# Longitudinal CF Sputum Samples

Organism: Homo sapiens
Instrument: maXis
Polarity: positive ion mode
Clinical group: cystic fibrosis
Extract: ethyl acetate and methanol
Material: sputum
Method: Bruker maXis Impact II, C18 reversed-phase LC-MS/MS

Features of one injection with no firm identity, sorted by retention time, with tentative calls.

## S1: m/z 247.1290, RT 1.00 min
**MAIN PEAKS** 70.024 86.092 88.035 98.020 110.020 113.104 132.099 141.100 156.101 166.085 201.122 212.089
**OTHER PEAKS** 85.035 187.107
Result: Composition C10H19N2O5+; not identified further. A better scan would help confirm this.

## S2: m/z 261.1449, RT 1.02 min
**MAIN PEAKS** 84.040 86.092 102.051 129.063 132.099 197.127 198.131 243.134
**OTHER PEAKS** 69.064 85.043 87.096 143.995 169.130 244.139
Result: Ion formula probably C11H21N2O5+. A better scan would help confirm this.

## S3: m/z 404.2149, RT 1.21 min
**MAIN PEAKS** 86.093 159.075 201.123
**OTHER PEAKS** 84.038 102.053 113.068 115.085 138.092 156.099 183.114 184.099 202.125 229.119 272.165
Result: Ion C16H30N5O7+, likely [M+H]+ of C16H29N5O7; structure open. Class: Polypeptides. A better scan would help confirm this.
Assigned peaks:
- 138.092 C8H12NO+
- 201.123 C9H17N2O3+
Ranked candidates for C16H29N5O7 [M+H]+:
- CCC(C)C(NC(=O)C(N)CC(=O)O)C(=O)NC(CCCNC(N)=O)C(=O)O (in silico) (10%)
- CC(C)CC(NC(=O)C(N)CC(=O)O)C(=O)NC(CCCNC(N)=O)C(=O)O (in silico) (3%)
- not listed (87%)

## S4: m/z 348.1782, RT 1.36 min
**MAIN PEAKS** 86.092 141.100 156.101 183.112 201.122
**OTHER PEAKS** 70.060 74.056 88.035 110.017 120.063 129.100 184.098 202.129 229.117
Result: Ion formula probably C14H26N3O7+. This ion alone may not settle the call.
Assigned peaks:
- 156.101 C8H14NO2+ (C6H12N2O5 lost)
- 183.112 C9H15N2O2+ (C5H11NO5 lost)
- 201.122 C9H17N2O3+ (C5H9NO4 lost)
- 229.117 C10H17N2O4+ (C4H9NO3 lost)

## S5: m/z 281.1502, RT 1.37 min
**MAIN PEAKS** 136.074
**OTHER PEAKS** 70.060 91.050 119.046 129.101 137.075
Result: Ion C14H21N2O4+, likely [M+H]+ of C14H20N2O4; structure open. A better scan would help confirm this.
Assigned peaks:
- 91.050 C2H7N2O2+ (C12H14O2 lost)
Ranked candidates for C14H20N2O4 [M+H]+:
- Tyrosyl-Valine, CC(C)C(NC(=O)C(N)Cc1ccc(O)cc1)C(=O)O (22%)
- not listed (78%)

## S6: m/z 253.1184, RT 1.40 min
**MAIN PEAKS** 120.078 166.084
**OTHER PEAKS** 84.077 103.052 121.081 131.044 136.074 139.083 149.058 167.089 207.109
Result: Tentatively Ser-phe, NC(CO)C(=O)NC(Cc1ccccc1)C(=O)O or a related isomer (C12H16N2O4, [M+H]+).
Ranked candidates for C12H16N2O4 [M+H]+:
- Ser-phe, NC(CO)C(=O)NC(Cc1ccccc1)C(=O)O (68%)
- not listed (32%)

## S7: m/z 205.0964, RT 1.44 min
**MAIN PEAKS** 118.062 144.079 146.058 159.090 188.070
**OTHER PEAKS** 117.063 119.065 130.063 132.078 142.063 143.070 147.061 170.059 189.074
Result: Mass differences fit NH3 to 188.070, H2O + NH3 to 170.059, CH2O2 to 159.090.

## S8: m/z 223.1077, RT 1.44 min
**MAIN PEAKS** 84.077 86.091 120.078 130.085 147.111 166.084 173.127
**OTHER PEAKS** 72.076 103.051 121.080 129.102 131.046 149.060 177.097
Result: Composition C11H15N2O3+; not identified further. A better scan would help confirm this.

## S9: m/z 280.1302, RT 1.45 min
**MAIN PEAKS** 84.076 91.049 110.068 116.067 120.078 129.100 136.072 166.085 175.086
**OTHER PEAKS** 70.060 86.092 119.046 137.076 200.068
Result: [M+H]+ of C13H17N3O4; probably asparaginyl-phenylalanine, NC(=O)CC(N)C(=O)NC(Cc1ccccc1)C(=O)O or a near isomer. A better scan would help confirm this.
Assigned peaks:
- 91.049 C2H7N2O2+ (C11H11NO2 lost)
- 136.072 C3H10N3O3+ (C10H8O lost)
- 166.085 C9H12NO2+ (C4H6N2O2 lost)
- 175.086 C10H11N2O+ (C3H7NO3 lost)
Ranked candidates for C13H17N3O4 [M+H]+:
- asparaginyl-phenylalanine, NC(=O)CC(N)C(=O)NC(Cc1ccccc1)C(=O)O (74%)
- not listed (26%)

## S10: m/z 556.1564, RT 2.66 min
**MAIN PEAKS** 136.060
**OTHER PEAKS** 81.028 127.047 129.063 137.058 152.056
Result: Ion formula probably C20H27N7O10P+.
Assigned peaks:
- 136.060 C4H10NO4+

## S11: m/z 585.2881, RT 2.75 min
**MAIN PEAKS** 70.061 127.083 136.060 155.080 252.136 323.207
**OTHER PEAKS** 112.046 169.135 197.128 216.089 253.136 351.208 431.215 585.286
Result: Ion C25H41N6O10+, likely [M+H]+ of C25H40N6O10; structure open.
Assigned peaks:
- 136.060 C4H10NO4+
- 197.128 C10H17N2O2+
- 216.089 C10H10N5O+
- 351.208 C22H27N2O2+
- 585.286 precursor
Ranked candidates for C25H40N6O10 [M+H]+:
- CC(C)C(NC(=O)C1CCCN1C(=O)C1CCCN1C(=O)CN)C(=O)NC(CO)C(=O)NC(CCC(=O)O)C(=O)O (in silico) (18%)
- not listed (82%)

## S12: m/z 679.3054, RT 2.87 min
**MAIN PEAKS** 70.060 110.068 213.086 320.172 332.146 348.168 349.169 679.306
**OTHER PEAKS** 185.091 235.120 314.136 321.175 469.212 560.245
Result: Ion formula probably C29H43N8O11+.
Assigned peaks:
- 185.091 C8H13N2O3+
- 213.086 C9H13N2O4+
- 235.120 C11H15N4O2+
- 320.172 C15H22N5O3+
- 560.245 C25H34N7O8+ (C4H9NO3 lost)
- 679.306 precursor
Ranked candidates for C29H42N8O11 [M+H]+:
- CC(C)C(NC(=O)C1CCC(=O)N1)C(=O)NC(Cc1cnc[nH]1)C(=O)N1CCCC1C(=O)NC(CC(=O)O)C(=O)NC(C(=O)O)C(C)O (in silico) (11%)
- not listed (89%)

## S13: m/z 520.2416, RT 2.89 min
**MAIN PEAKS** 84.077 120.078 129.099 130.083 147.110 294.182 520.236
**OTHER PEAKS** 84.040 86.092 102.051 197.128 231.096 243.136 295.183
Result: No confident match or formula.

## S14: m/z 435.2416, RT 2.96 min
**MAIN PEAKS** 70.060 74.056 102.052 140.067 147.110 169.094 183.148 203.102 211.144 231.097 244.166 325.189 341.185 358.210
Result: Probably not a sample metabolite as such: magnesium adduct ion, MgC15H38N3O8Na+.

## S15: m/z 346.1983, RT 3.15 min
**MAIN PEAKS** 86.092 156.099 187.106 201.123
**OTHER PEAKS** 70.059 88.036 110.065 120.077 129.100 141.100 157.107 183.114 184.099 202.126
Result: Ion C15H28N3O6+, likely [M+H]+ of C15H27N3O6; structure open.
Assigned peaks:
- 120.077 C3H10N3O2+
- 201.123 C9H17N2O3+ (C6H11NO3 lost)
Ranked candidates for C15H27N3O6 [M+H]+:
- Asp-Ile-Val, CCC(C)C(NC(=O)C(N)CC(=O)O)C(=O)NC(C(=O)O)C(C)C (15%)
- Asp-Leu-Val, CC(C)CC(NC(=O)C(N)CC(=O)O)C(=O)NC(C(=O)O)C(C)C (12%)
- not listed (73%)

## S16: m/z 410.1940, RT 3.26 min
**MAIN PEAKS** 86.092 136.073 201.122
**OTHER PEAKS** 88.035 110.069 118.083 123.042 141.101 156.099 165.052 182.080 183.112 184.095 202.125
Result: Ion C19H28N3O7+, likely [M+H]+ of C19H27N3O7; structure open. A better scan would help confirm this.
Assigned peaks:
- 182.080 C9H12NO3+
- 183.112 C9H15N2O2+
- 201.122 C9H17N2O3+
Ranked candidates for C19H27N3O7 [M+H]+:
- Leu-Asp-Tyr, CC(C)CC(N)C(=O)NC(CC(=O)O)C(=O)NC(Cc1ccc(O)cc1)C(=O)O (14%)
- Asp-Leu-Tyr, CC(C)CC(NC(=O)C(N)CC(=O)O)C(=O)NC(Cc1ccc(O)cc1)C(=O)O (13%)
- Asp-Ile-Tyr, CCC(C)C(NC(=O)C(N)CC(=O)O)C(=O)NC(Cc1ccc(O)cc1)C(=O)O (5%)
- Val-Glu-Tyr, CC(C)C(N)C(=O)NC(CCC(=O)O)C(=O)NC(Cc1ccc(O)cc1)C(=O)O (3%)
- not listed (65%)

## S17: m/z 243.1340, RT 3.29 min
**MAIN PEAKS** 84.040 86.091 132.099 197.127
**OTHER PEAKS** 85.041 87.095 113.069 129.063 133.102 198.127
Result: Ion formula probably C11H19N2O4+. A better scan would help confirm this. Some main peaks are unassigned, so the spectrum may be mixed.

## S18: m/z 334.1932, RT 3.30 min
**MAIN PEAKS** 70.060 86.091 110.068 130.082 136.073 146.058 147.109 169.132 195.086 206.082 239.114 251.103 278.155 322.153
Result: No annotation.

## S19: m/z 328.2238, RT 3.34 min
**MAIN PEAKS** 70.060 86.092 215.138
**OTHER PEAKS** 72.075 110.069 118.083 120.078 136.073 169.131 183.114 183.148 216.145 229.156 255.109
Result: Tentatively Ile-Pro-Val, CCC(C)C(N)C(=O)N1CCCC1C(=O)NC(C(=O)O)C(C)C or a related isomer (C16H29N3O4, [M+H]+).
Assigned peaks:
- 215.138 C10H19N2O3+ (C6H11NO lost)
Ranked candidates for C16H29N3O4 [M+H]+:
- Ile-Pro-Val, CCC(C)C(N)C(=O)N1CCCC1C(=O)NC(C(=O)O)C(C)C (27%)
- Leu-Pro-Val, CC(C)CC(N)C(=O)N1CCCC1C(=O)NC(C(=O)O)C(C)C (13%)
- not listed (60%)

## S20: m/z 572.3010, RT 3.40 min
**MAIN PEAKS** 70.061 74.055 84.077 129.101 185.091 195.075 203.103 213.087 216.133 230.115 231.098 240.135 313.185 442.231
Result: No confident match or formula.

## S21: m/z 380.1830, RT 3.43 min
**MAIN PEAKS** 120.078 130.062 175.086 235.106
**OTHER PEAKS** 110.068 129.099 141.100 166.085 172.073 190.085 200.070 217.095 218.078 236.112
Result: Tentatively Asp-Phe-Val, CC(C)C(NC(=O)C(Cc1ccccc1)NC(=O)C(N)CC(=O)O)C(=O)O or a related isomer (C18H25N3O6, [M+H]+). Class: Polypeptides.
Assigned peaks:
- 130.062 C4H8N3O2+
- 175.086 C10H11N2O+
- 200.070 C12H10NO2+ (C6H16N2O4 lost)
Ranked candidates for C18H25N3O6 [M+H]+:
- Asp-Phe-Val, CC(C)C(NC(=O)C(Cc1ccccc1)NC(=O)C(N)CC(=O)O)C(=O)O (60%)
- not listed (40%)

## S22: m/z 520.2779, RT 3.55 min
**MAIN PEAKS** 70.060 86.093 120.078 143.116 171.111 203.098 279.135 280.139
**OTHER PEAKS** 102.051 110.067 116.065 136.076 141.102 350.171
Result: Ion C25H38N5O7+, likely [M+H]+ of C25H37N5O7; structure open.
Assigned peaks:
- 120.078 C3H10N3O2+
- 136.076 C8H10NO+
- 141.102 C7H13N2O+
- 279.135 C14H19N2O4+
- 350.171 C17H24N3O5+ (C8H14N2O2 lost)

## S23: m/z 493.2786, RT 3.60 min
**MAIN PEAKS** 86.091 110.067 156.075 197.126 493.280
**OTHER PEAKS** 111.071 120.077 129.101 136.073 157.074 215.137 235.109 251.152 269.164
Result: Ion formula probably C23H37N6O6+.
Assigned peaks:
- 120.077 C3H10N3O2+
- 129.101 C6H13N2O+
- 235.109 C12H15N2O3+
- 251.152 C14H21NO3+•
- 269.164 C17H21N2O+
- 493.280 precursor

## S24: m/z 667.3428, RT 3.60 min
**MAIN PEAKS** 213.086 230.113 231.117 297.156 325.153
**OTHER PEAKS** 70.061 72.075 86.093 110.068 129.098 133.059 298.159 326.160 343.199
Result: Ion formula probably C29H47N8O10+.
Assigned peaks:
- 213.086 C9H13N2O4+
- 230.113 C9H16N3O4+
- 325.153 C15H17N8O+

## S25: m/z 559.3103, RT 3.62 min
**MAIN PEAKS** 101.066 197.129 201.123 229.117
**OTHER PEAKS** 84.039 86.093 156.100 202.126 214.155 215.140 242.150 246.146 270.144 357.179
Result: Ion C24H43N6O9+, likely [M+H]+ of C24H42N6O9; structure open.
Assigned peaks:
- 197.129 C10H17N2O2+
- 201.123 C9H17N2O3+
- 214.155 C10H20N3O2+
- 229.117 C10H17N2O4+
- 242.150 C11H20N3O3+
- 246.146 C10H20N3O4+
- 270.144 C12H20N3O4+
- 357.179 C17H27NO7+•

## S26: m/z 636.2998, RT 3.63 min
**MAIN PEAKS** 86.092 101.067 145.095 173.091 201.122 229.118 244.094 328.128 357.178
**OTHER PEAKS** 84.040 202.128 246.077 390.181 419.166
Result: Ion C28H42N7O10+, likely [M+H]+ of C28H41N7O10; structure open.
Assigned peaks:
- 246.077 C14H8N5+
- 328.128 C17H18N3O4+

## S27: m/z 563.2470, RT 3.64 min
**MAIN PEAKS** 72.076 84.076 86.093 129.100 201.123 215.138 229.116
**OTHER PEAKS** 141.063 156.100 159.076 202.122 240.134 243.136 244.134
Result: Low-mass fragments fit 159.076 C6H11N2O3+.

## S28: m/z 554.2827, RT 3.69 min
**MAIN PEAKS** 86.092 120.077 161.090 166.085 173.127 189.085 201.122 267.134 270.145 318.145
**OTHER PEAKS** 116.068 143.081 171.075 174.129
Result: Ion C25H40N5O9+, likely [M+H]+ of C25H39N5O9; structure open.
Assigned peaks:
- 120.077 C3H10N3O2+
- 143.081 C6H11N2O2+
- 166.085 C9H12NO2+
- 267.134 C13H19N2O4+
- 270.145 C12H20N3O4+
- 318.145 C16H20N3O4+
Ranked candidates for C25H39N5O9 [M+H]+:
- CC(C)CC(NC(=O)C(N)CO)C(=O)NC(CO)C(=O)NC(C(=O)NC(Cc1ccccc1)C(=O)O)C(C)O (in silico) (7%)
- CCC(C)C(NC(=O)C(N)CO)C(=O)NC(CO)C(=O)NC(C(=O)NC(Cc1ccccc1)C(=O)O)C(C)O (in silico) (4%)
- not listed (89%)

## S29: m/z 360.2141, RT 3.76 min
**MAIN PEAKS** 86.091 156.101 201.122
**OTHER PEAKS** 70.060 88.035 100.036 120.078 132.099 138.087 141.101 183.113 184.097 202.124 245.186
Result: Ion C16H30N3O6+, likely [M+H]+ of C16H29N3O6; structure open. A better scan would help confirm this.
Assigned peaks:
- 138.087 C3H12N3O3+
- 183.113 C9H15N2O2+ (C7H15NO4 lost)
- 184.097 C9H14NO3+ (C7H16N2O3 lost)
- 201.122 C9H17N2O3+ (C7H13NO3 lost)
Ranked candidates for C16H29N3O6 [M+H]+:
- Asp-Ile-Leu, CCC(C)C(NC(=O)C(N)CC(=O)O)C(=O)NC(CC(C)C)C(=O)O (11%)
- Asp-Ile-Ile, CCC(C)C(NC(=O)C(NC(=O)C(N)CC(=O)O)C(C)CC)C(=O)O (8%)
- Asp-Leu-Leu, CC(C)CC(NC(=O)C(CC(C)C)NC(=O)C(N)CC(=O)O)C(=O)O (7%)
- Leu-Asp-Leu, CC(C)CC(N)C(=O)NC(CC(=O)O)C(=O)NC(CC(C)C)C(=O)O (5%)
- Asp-Leu-Ile, CCC(C)C(NC(=O)C(CC(C)C)NC(=O)C(N)CC(=O)O)C(=O)O (3%)
- not listed (66%)
